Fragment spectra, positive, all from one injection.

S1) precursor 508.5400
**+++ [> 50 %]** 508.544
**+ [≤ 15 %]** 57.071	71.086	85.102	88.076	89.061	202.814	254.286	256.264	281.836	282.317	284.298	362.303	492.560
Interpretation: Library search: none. No confident formula. By mass alone: 89.061 C4H9O2+, 88.076 C4H10NO+, 85.102 C6H13+, 71.086 C5H11+, 57.071 C4H9+. RT 6.7 min.

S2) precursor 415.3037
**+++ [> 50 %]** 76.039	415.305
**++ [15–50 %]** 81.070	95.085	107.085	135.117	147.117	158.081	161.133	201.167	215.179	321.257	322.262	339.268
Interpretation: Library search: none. No confident formula. By mass alone: 161.133 C12H17+, 147.117 C11H15+, 135.117 C10H15+, 107.085 C8H11+, 95.085 C7H11+, 81.070 C6H9+, 76.039 C2H6NO2+. RT 3.9 min.

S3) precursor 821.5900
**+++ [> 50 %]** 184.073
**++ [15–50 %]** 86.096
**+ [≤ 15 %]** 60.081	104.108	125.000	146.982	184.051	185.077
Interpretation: Best ion formula, uncertain: C47H83NO8P+. RT 6.9 min.

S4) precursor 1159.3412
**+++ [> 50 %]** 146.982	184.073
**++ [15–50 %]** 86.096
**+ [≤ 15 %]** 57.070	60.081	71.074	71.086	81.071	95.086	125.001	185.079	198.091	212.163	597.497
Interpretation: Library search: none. No confident formula. By mass alone: 86.096 C5H12N+, 81.071 C6H9+. RT 7.0 min.

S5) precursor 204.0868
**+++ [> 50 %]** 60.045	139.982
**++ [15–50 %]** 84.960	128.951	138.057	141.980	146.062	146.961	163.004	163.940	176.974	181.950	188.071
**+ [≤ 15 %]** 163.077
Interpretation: Best ion formula, uncertain: C8H14NO5+. This spectrum alone may not be enough to confirm it. Much of the strong signal is not assigned to this ion. RT 3.1 min.

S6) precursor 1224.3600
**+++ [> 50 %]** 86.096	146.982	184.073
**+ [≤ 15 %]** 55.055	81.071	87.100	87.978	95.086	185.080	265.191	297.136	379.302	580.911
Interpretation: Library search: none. No confident formula. By mass alone: 86.096 C5H12N+, 81.071 C6H9+. RT 7.4 min.

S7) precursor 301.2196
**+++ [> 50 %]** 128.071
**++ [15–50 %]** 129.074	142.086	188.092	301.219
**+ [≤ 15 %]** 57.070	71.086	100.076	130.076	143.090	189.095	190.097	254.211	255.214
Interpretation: Likely formula C16H29NO4 ([M+H]+, ion C16H30NO4+). Class: Carboxylic acids and derivatives. The selected precursor is its M+1 isotope peak. RT 3.5 min.

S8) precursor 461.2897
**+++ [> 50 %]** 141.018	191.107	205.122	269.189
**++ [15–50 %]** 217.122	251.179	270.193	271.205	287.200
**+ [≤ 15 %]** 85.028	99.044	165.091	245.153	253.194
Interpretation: Likely formula C27H40O6 ([M+H]+, ion C27H41O6+). Class: Steroids and steroid derivatives. This scan alone may not settle the call. RT 4.5 min.

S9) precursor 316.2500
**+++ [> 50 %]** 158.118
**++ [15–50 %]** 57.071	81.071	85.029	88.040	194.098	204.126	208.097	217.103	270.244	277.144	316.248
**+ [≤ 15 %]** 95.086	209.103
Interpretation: Best ion formula, uncertain: C17H34NO4+. This scan alone may not settle the call. RT 3.9 min.

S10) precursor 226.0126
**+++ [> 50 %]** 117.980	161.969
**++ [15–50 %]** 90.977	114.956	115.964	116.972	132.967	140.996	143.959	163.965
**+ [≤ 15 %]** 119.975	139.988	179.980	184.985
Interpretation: Reads as inorganic or metal-containing ion. RT 7.4 min.

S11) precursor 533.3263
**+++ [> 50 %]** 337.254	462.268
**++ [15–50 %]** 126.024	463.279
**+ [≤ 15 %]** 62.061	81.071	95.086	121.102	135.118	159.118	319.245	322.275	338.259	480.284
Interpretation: [M+NH4]+ of C26H45NO7S; a weak lead is Taurocholic acid, CC(CCC(=O)NCCS(=O)(=O)O)C1CCC2C3C(O)CC4CC(O)CCC4(C)C3CC(O)C12C or something close to it. Class: Steroids and steroid derivatives. RT 3.6 min.
Candidates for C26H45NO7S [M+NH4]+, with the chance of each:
- 23% Taurocholic acid, CC(CCC(=O)NCCS(=O)(=O)O)C1CCC2C3C(O)CC4CC(O)CCC4(C)C3CC(O)C12C
- 6% CC(CCC(=O)NCCS(=O)(=O)O)C1CCC2C3CC(O)C4CC(O)CCC4(C)C3CC(O)C12C
- 5% taurohyocholic acid, CC(CCC(=O)NCCS(=O)(=O)O)C1CCC2C3C(O)C(O)C4CC(O)CCC4(C)C3CCC12C
- 66% none of these

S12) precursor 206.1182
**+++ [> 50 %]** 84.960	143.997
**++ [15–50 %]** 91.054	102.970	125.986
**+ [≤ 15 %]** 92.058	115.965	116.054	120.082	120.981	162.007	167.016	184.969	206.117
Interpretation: Probably not a sample metabolite as such: calcium adduct ion, CaC6H20N3O2+. RT 3.3 min.

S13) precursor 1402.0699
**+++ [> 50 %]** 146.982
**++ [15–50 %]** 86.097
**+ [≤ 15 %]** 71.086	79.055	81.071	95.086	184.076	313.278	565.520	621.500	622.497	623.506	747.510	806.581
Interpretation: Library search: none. No confident formula. By mass alone: 95.086 C7H11+, 86.097 C5H12N+. RT 6.1 min.

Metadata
Source: Homo sapiens
Instrument: Q Exactive
Preparation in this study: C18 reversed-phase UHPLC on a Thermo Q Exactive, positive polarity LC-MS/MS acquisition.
Material: blood plasma
Method: C18 RP-UHPLC, positive mode, Q Exactive
Data set: ONR HumanStudy
